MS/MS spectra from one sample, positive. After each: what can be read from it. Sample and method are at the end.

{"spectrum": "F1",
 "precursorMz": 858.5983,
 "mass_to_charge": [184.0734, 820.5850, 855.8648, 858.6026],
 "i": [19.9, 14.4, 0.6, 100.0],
 "ion": ["C5H15NO4P+", "C47H83NO8P+ (C3H2 lost)", "", "precursor"]}
ID: Likely formula C50H84NO8P ([M+H]+, ion C50H85NO8P+). RT 6.5 min.

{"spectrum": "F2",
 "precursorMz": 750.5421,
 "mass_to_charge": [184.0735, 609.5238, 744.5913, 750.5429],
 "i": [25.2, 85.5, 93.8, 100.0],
 "ion": ["C5H15NO4P+", "C41H69O3+ (C2H8NO4P lost)", "", "precursor"]}
ID: Best ion formula, uncertain: C43H77NO7P+. RT 6.7 min.

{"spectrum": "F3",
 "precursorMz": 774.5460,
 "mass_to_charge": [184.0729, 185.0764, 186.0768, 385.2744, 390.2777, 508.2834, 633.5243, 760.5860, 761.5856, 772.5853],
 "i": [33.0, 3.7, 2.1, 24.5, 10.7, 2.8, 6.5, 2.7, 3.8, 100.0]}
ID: Best ion formula, uncertain: C45H77NO7P+. RT 6.8 min.

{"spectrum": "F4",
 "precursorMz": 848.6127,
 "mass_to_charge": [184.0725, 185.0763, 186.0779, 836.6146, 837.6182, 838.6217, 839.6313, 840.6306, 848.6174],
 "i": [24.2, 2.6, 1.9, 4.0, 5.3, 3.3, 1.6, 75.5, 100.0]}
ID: Best ion formula, uncertain: C49H87NO8P+. RT 7.2 min.

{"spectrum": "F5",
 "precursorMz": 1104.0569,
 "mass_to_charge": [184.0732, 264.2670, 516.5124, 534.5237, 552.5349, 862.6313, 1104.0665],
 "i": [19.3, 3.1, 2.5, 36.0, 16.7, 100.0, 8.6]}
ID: Best ion formula, uncertain: C70H139N2O6+. This scan alone may not settle the call. Much of the strong signal is not assigned to this ion. RT 7.3 min.

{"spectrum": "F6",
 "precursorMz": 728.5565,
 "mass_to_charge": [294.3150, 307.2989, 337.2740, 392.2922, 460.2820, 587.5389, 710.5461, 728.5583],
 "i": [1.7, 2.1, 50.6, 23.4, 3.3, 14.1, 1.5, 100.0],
 "ion": ["", "C21H39O+", "C21H37O3+", "", "C23H43NO6P+", "C39H71O3+ (C2H8NO4P lost)", "", "precursor"]}
ID: Tentatively the lipid PE O-36:3 (C41H78NO7P, [M+H]+). RT 7.4 min.

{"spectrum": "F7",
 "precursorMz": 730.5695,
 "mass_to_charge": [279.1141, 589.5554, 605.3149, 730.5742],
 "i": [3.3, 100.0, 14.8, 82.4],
 "ion": ["", "C39H73O3+ (C2H8NO4P lost)", "", "precursor"]}
ID: Best ion formula, uncertain: C41H81NO7P+. RT 7.5 min.

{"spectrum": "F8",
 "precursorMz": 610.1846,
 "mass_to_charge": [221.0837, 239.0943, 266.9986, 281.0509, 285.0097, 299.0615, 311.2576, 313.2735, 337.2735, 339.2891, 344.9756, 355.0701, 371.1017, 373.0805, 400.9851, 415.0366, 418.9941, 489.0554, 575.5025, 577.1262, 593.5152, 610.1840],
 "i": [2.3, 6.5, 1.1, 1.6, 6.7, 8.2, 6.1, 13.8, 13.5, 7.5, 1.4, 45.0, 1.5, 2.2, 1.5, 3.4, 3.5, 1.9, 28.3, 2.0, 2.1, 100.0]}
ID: Likely siloxane background ion. RT 7.6 min.

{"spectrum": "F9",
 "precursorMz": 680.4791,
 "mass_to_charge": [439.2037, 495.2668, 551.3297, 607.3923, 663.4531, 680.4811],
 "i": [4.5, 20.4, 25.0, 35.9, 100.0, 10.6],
 "ion": ["C26H32O4P+", "C30H40O4P+ (C12H27N lost)", "C34H48O4P+ (C8H19N lost)", "C38H56O4P+ (C4H11N lost)", "C42H64O4P+ (NH3 lost)", "precursor"]}
ID: [M+NH4]+ of C42H63O4P, probably Tris(2,4-di-tert-butylphenyl)phosphate, CC(C)(C)c1ccc(OP(=O)(Oc2ccc(C(C)(C)C)cc2C(C)(C)C)Oc2ccc(C(C)(C)C)cc2C(C)(C)C)c(C(C)(C)C)c1. Likely class: Organic phosphoric acids and derivatives. RT 7.7 min.
Possible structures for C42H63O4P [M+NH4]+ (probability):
- Tris(2,4-di-tert-butylphenyl)phosphate, CC(C)(C)c1ccc(OP(=O)(Oc2ccc(C(C)(C)C)cc2C(C)(C)C)Oc2ccc(C(C)(C)C)cc2C(C)(C)C)c(C(C)(C)C)c1 (0.73)
- tris(3,5-ditert-butylphenyl) phosphate, CC(C)(C)c1cc(OP(=O)(Oc2cc(C(C)(C)C)cc(C(C)(C)C)c2)Oc2cc(C(C)(C)C)cc(C(C)(C)C)c2)cc(C(C)(C)C)c1 (0.04)
- other (0.23)

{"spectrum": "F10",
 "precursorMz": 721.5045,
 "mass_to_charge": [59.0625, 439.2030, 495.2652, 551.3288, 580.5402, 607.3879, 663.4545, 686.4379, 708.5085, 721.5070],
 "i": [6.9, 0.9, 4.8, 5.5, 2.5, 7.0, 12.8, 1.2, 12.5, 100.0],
 "ion": ["", "C26H32O4P+", "C30H40O4P+", "C34H48O4P+ (C10H22N2 lost)", "", "C38H56O4P+ (C6H14N2 lost)", "C42H64O4P+ (C2H6N2 lost)", "", "", "precursor"]}
ID: Best ion formula, uncertain: C44H70N2O4P+. Another ion of the same compound would help confirm this. RT 7.7 min.

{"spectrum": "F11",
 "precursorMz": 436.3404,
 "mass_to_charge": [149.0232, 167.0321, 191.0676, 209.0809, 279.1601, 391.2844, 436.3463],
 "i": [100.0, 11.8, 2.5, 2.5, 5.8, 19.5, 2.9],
 "ion": ["C8H5O3+", "", "", "", "C16H23O4+ (C10H23N lost)", "C24H39O4+ (C2H7N lost)", "precursor"]}
ID: Likely formula C26H42O4 ([M+NH4]+, ion C26H46NO4+). Likely class: Benzene and substituted derivatives. This scan alone may not settle the call. RT 7.7 min.

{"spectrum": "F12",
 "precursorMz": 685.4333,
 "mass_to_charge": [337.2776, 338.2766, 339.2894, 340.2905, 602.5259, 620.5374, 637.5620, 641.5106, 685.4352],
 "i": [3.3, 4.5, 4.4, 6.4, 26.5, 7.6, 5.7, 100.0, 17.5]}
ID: Best ion formula, uncertain: C42H63NaO4P+. This scan alone may not settle the call. Much of the strong signal is not assigned to this ion. RT 7.8 min.

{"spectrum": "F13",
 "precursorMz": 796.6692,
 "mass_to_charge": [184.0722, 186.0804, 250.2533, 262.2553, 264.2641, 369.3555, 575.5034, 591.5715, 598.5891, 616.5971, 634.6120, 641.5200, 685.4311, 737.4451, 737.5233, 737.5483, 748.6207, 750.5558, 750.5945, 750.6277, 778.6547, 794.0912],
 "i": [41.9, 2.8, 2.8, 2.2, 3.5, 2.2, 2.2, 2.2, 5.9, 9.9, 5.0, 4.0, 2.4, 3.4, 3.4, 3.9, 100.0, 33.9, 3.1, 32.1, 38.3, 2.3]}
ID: Losses from the precursor: H2O to 778.6547, C2H6O to 750.6277. RT 7.8 min.

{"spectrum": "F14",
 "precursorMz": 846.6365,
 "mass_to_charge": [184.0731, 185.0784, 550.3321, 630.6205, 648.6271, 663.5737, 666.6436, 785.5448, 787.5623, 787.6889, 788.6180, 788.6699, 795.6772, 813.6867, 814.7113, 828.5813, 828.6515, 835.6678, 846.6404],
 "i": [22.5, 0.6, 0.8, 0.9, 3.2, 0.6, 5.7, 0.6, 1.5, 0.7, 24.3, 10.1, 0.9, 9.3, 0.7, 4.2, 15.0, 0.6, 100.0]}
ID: Best ion formula, uncertain: C48H90NNaO7P+. This scan alone may not settle the call. RT 7.8 min.

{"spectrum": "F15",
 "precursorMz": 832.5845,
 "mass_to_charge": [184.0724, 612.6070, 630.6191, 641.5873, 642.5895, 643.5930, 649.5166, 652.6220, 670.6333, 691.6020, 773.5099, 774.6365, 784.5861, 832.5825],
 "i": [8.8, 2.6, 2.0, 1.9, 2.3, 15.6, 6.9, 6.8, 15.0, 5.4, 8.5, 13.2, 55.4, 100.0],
 "ion": ["", "", "", "", "", "", "", "C41H82NO4+ (C5H2NaO4P lost)", "", "", "C43H75NaO8P+ (C3H9N lost)", "", "", "precursor"]}
ID: Best ion formula, uncertain: C46H84NNaO8P+. This scan alone may not settle the call. RT 7.8 min.

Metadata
Species: Mus musculus
Preparation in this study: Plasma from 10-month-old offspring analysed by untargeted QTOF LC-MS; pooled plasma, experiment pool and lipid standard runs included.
Material: plasma
Time: 10 months
Treatment: maternal Western diet plus BPA
Project: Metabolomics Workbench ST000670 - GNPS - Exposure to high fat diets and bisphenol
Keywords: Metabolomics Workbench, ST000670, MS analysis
